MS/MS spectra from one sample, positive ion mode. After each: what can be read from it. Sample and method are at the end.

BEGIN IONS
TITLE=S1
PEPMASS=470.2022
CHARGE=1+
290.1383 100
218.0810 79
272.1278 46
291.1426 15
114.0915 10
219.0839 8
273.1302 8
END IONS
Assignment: Low-mass fragments fit 114.0915 C6H12NO+. No formula scored well. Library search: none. RT 142 s.

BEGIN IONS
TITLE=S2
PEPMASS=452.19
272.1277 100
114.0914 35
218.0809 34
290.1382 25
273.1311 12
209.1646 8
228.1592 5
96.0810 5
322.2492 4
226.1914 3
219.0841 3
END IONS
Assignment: Low-mass fragments fit 114.0914 C6H12NO+. No formula scored well. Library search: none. RT 157 s.

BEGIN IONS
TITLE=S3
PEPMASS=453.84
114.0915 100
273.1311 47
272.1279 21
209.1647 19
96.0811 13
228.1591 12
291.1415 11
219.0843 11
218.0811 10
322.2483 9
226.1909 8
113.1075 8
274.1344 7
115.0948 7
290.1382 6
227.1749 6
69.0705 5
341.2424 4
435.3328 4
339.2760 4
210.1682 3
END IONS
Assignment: Low-mass fragments fit 114.0915 C6H12NO+, 113.1075 C6H13N2+, 96.0811 C6H10N+. No formula scored well. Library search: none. RT 152 s.

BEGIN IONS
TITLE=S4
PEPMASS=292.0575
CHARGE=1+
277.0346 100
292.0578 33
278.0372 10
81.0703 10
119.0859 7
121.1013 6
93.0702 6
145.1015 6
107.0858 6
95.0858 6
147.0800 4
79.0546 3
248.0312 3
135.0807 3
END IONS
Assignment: Low-mass fragments fit 107.0858 C8H11+, 95.0858 C7H11+, 93.0702 C7H9+, 81.0703 C6H9+. No formula scored well. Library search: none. RT 160 s.

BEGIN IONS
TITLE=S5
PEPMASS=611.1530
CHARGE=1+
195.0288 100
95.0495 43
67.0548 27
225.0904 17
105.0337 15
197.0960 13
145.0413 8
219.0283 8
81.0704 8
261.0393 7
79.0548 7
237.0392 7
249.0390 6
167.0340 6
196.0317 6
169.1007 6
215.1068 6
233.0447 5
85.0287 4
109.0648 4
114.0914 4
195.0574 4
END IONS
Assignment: Low-mass fragments fit 95.0495 C6H7O+, 81.0704 C6H9+, 79.0548 C6H7+. No formula scored well. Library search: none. RT 164 s.

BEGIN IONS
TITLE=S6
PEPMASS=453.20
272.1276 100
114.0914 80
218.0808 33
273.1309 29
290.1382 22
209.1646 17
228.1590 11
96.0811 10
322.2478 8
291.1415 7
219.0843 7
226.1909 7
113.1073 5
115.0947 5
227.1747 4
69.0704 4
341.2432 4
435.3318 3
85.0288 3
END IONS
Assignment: Low-mass fragments fit 114.0914 C6H12NO+, 113.1073 C6H13N2+, 96.0811 C6H10N+. No formula scored well. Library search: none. RT 154 s.

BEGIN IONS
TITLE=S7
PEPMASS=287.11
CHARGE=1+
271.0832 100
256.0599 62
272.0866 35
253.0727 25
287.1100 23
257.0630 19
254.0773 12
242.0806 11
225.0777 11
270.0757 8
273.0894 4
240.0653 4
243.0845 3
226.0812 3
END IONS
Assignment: Ion formula probably C16H16NO4+. The selected precursor is its M+1 isotope peak. RT 166 s.

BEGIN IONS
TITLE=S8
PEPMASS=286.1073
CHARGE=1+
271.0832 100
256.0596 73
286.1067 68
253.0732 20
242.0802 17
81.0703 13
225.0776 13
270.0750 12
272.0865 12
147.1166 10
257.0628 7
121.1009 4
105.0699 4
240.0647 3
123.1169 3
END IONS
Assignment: Low-mass fragments fit 81.0703 C6H9+. No formula scored well. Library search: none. RT 169 s.

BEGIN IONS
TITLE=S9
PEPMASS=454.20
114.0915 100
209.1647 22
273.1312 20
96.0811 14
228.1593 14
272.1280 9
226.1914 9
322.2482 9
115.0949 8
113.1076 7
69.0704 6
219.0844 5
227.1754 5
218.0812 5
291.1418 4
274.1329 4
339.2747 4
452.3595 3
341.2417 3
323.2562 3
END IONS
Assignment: Low-mass fragments fit 114.0915 C6H12NO+, 113.1076 C6H13N2+, 96.0811 C6H10N+, 69.0704 C5H9+. No formula scored well. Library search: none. RT 151 s.

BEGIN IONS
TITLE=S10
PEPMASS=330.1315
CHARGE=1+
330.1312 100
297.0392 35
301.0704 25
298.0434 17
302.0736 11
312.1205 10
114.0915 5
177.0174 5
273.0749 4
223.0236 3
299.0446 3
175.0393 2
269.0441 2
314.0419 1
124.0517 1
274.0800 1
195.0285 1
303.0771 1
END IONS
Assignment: Low-mass fragments fit 114.0915 C6H12NO+. No formula scored well. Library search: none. RT 164 s.

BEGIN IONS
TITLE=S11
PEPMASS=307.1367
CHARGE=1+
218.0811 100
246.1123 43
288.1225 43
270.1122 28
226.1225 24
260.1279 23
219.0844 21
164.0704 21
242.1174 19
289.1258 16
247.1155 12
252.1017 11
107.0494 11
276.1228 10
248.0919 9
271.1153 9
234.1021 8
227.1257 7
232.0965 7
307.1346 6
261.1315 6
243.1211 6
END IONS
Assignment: Ion C16H20NO5+, likely [M+H]+ of C16H19NO5; structure open. The selected precursor is its M+1 isotope peak. Confidence 0.83. RT 132 s.

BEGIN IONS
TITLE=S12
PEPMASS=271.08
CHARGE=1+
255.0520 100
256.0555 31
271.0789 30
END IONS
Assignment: Ion formula probably C15H12NO4+. The selected precursor is its M+1 isotope peak. Confidence 0.77. RT 166 s.

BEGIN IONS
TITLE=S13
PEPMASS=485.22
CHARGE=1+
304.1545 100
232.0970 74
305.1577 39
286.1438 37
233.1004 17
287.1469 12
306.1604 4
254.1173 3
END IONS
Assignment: Ion C23H34NO10+, likely [M+H]+ of C23H33NO10; structure open. The selected precursor is its M+1 isotope peak. Confidence 0.79. RT 163 s.

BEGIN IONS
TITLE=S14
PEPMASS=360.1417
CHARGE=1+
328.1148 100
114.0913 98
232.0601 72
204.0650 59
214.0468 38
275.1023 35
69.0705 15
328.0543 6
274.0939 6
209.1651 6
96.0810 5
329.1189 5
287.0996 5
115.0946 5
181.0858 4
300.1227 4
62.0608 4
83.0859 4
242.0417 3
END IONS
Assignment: Low-mass fragments fit 114.0913 C6H12NO+, 96.0810 C6H10N+. No formula scored well. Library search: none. RT 158 s.

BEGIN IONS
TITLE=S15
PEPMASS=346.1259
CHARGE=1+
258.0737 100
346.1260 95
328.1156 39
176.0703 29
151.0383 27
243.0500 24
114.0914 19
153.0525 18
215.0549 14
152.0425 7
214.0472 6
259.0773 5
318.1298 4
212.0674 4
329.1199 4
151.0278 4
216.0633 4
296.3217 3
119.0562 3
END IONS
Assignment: Low-mass fragments fit 114.0914 C6H12NO+. No formula scored well. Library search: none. RT 125 s.

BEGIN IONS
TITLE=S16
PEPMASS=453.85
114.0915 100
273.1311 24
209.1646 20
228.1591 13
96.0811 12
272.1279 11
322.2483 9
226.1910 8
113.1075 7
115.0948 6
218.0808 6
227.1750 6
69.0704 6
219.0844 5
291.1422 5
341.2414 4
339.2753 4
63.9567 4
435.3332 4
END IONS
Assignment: Low-mass fragments fit 114.0915 C6H12NO+, 113.1075 C6H13N2+, 96.0811 C6H10N+, 69.0704 C5H9+. No formula scored well. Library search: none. RT 156 s.

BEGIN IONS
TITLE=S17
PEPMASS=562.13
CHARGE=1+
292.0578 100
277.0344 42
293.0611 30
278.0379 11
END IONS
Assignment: No formula scored well. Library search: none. RT 159 s.

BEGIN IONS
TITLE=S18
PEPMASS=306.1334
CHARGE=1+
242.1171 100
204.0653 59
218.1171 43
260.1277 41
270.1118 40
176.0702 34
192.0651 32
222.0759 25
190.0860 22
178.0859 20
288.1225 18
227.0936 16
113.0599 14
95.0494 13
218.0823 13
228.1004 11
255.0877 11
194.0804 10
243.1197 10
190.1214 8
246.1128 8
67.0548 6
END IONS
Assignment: Low-mass fragments fit 113.0599 C6H9O2+, 95.0494 C6H7O+. No formula scored well. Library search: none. RT 157 s.

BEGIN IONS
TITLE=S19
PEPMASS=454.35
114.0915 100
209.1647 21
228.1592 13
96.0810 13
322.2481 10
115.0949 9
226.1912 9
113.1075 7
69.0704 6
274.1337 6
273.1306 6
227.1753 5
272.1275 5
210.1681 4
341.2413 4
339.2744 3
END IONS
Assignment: Low-mass fragments fit 114.0915 C6H12NO+, 113.1075 C6H13N2+, 96.0810 C6H10N+, 69.0704 C5H9+. No formula scored well. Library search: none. RT 153 s.

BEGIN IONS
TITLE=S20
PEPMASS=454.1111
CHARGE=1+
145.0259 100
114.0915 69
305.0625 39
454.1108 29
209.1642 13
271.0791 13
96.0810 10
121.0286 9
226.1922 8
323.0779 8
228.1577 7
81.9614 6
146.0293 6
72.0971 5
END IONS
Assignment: Low-mass fragments fit 114.0915 C6H12NO+, 96.0810 C6H10N+. No formula scored well. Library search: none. RT 134 s.

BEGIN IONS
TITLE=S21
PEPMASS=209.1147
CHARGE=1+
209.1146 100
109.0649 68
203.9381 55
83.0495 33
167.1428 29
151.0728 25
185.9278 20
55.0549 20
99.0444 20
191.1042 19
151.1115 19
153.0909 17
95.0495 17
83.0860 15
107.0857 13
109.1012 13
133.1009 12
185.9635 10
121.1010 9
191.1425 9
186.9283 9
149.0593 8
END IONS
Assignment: Low-mass fragments fit 109.1012 C8H13+, 99.0444 C5H7O2+, 83.0860 C6H11+, 83.0495 C5H7O+. No formula scored well. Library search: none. RT 130 s.

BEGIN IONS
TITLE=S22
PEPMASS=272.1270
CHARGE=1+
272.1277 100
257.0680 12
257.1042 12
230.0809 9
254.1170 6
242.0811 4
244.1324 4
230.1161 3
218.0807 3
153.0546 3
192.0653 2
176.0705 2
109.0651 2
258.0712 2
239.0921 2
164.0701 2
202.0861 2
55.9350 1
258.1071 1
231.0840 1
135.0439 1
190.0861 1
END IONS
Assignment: Low-mass fragments fit 153.0546 C8H9O3+, 109.0651 C7H9O+. No formula scored well. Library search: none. RT 152 s.

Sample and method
Sample origin: Euphorbiaceae
MS platform: Q-Exactive Plus
Preparation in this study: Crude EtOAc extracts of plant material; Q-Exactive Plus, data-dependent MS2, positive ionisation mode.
Material: plant crude extract
Method: Q-Exactive Plus, ddMS2, positive mode
Extract: ethyl acetate
Setting: New Caledonia
Study: New Caledonian Euphorbiaceae part1
Keywords: euphorbiaceae, new-caledonia
Repository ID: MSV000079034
